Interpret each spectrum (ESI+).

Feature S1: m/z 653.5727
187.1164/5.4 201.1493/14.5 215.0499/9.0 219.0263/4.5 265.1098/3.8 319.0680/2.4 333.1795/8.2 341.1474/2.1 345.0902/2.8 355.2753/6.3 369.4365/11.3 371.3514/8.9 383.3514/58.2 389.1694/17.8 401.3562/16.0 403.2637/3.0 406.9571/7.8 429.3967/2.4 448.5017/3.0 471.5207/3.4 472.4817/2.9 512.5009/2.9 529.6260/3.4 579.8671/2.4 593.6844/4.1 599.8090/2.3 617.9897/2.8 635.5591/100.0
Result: Tentative composition C40H77O6+. (p = 0.54). RT = 96.2 min Collision energy 35.
Peak assignments: m/z 201.1493 C11H21O3+ | m/z 371.3514 C23H47O3+ | m/z 383.3514 C24H47O3+ | m/z 635.5591 C40H75O5+ (loss of H2O)

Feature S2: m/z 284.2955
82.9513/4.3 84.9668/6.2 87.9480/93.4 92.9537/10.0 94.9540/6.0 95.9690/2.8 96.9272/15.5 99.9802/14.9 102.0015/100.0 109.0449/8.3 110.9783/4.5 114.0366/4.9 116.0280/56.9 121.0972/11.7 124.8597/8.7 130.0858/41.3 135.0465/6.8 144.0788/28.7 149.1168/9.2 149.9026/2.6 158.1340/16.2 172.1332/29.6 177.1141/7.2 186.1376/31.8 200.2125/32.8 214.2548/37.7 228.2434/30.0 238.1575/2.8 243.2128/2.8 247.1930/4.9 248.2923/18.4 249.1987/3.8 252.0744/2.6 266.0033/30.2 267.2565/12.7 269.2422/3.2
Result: Formula: undetermined. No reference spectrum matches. RT = 96.7 min Collision energy 35.

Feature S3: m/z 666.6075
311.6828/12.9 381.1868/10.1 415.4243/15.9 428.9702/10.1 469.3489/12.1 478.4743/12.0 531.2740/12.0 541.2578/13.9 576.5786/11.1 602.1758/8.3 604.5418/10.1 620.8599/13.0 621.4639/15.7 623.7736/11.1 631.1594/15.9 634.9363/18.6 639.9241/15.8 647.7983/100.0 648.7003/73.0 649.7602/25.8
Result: Reads as inorganic or metal-containing ion. (p = 0.65). RT = 97.3 min Collision energy 35.

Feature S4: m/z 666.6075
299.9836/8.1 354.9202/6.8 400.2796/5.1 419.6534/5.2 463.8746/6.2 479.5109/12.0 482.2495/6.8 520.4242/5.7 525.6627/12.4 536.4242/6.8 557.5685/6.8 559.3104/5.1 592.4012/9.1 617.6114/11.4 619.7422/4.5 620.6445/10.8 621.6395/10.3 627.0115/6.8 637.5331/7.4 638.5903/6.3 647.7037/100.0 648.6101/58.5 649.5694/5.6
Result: Reads as inorganic or metal-containing ion. (p = 0.65). RT = 97.3 min Collision energy 35.

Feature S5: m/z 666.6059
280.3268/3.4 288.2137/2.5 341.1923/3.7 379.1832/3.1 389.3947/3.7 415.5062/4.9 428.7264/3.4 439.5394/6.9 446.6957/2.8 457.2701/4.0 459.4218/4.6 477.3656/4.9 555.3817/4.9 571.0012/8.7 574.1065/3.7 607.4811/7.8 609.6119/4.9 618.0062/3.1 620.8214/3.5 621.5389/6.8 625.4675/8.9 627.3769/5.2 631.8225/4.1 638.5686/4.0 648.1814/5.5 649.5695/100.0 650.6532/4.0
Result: Tentative composition C41H80NO5+. A better scan would help confirm this. RT = 97.6 min Collision energy 35.

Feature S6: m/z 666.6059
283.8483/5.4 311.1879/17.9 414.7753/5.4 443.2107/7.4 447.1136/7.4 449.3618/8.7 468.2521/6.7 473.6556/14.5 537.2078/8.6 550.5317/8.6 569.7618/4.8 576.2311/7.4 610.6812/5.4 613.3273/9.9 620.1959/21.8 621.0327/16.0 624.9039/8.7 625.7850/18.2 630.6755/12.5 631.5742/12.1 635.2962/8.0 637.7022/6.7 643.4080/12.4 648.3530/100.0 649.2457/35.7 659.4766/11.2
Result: Tentative composition C41H80NO5+. A better scan would help confirm this. Some main peaks are unassigned, so the spectrum may be mixed. RT = 97.7 min Collision energy 35.

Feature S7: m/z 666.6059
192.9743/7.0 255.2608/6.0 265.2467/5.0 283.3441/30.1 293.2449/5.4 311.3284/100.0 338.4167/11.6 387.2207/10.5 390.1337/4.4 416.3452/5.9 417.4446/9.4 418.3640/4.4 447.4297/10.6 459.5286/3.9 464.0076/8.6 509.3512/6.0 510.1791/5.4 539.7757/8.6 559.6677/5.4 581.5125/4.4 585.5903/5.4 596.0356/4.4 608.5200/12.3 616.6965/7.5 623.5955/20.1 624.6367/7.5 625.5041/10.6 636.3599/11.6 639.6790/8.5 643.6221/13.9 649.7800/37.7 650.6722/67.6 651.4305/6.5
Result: Tentative composition C41H80NO5+. A better scan would help confirm this. Some main peaks are unassigned, so the spectrum may be mixed. RT = 97.8 min Collision energy 35.

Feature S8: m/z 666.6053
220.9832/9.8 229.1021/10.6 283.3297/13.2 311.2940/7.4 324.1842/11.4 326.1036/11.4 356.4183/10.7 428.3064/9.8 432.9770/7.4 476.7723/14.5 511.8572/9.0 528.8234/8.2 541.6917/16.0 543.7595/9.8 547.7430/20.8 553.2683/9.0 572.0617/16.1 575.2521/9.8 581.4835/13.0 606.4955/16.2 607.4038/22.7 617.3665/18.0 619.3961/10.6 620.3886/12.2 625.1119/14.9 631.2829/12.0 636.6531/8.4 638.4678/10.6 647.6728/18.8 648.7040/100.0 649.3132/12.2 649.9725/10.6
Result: Tentative composition C41H80NO5+. A better scan would help confirm this. Some main peaks are unassigned, so the spectrum may be mixed. RT = 97.8 min Collision energy 35.

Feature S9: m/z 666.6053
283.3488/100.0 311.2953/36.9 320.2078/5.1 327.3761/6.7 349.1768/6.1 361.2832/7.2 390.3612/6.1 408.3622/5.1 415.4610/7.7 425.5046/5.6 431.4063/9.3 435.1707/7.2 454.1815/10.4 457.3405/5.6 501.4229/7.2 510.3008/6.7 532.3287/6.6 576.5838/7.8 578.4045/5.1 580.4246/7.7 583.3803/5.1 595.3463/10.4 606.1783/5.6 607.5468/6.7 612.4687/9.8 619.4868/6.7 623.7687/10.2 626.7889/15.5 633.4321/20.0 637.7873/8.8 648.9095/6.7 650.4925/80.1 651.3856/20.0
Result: Tentative composition C41H80NO5+. A better scan would help confirm this. Some main peaks are unassigned, so the spectrum may be mixed. RT = 97.9 min Collision energy 35.

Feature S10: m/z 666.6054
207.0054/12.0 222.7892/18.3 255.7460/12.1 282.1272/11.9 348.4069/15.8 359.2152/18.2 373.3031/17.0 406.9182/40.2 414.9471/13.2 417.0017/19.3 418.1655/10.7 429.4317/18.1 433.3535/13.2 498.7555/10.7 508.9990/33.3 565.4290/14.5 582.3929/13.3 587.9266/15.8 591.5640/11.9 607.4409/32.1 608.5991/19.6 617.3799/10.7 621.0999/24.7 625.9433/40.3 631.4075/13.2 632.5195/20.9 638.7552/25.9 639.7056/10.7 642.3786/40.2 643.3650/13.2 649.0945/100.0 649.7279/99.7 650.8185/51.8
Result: Tentative composition C41H80NO5+. A better scan would help confirm this. Some main peaks are unassigned, so the spectrum may be mixed. RT = 97.9 min Collision energy 35.

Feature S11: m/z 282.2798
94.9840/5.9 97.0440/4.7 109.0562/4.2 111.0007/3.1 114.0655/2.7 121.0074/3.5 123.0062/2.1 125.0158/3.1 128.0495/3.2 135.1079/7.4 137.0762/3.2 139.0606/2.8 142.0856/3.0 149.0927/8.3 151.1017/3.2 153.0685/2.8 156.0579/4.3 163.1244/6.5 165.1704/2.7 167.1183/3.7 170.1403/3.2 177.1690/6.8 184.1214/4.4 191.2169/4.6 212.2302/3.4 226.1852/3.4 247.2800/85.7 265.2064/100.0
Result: Tentative composition C18H36NO+. A better scan would help confirm this. Some main peaks are unassigned, so the spectrum may be mixed. RT = 98.3 min Collision energy 35.

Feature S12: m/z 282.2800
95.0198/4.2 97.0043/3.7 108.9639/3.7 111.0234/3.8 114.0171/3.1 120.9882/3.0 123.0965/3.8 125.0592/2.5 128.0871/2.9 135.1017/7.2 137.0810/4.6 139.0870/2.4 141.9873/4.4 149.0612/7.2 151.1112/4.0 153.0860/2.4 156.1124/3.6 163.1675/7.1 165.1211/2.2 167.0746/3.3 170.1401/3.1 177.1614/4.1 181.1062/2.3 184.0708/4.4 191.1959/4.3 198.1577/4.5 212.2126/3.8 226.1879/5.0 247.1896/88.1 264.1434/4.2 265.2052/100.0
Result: Tentative composition C18H36NO+. A better scan would help confirm this. Some main peaks are unassigned, so the spectrum may be mixed. RT = 98.4 min Collision energy 35.

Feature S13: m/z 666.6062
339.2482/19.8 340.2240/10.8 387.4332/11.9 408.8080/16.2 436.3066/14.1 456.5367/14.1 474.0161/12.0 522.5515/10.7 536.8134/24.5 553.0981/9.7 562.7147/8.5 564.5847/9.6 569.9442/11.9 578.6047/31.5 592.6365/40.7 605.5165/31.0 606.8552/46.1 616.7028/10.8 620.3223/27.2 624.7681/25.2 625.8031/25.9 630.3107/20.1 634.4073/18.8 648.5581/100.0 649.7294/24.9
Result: Reads as inorganic or metal-containing ion. (p = 0.65). RT = 98.7 min Collision energy 35.

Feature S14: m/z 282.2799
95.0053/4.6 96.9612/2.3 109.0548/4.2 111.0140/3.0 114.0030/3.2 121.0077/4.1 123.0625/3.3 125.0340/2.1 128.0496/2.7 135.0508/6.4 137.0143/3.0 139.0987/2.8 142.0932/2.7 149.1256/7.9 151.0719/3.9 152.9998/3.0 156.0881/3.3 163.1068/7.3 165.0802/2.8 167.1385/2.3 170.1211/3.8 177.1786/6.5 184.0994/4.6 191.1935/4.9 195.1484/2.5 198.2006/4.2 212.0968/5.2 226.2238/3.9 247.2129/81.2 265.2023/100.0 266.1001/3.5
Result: Composition C18H36NO+; not identified further. A better scan would help confirm this. Some main peaks are unassigned, so the spectrum may be mixed. RT = 98.8 min Collision energy 35.

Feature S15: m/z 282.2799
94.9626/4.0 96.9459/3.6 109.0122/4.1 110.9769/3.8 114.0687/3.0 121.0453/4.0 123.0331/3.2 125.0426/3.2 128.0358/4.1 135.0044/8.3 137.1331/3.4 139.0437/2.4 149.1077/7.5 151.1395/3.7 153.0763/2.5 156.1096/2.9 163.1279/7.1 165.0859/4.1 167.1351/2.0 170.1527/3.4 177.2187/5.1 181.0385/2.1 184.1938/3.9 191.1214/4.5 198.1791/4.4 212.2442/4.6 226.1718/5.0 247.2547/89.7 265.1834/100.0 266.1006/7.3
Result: Composition C18H36NO+; not identified further. A better scan would help confirm this. Some main peaks are unassigned, so the spectrum may be mixed. RT = 98.8 min Collision energy 35.

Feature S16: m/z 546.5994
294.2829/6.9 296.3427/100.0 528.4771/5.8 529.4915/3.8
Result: Formula candidates: C38H76N+ (47% of fragment height). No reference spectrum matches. RT = 99.1 min Collision energy 35.

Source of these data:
Instrument: LTQ-FT (Thermo Fisher Scientific)
Sample: blank or medium control
Data set: LC-MS analysis of parsley
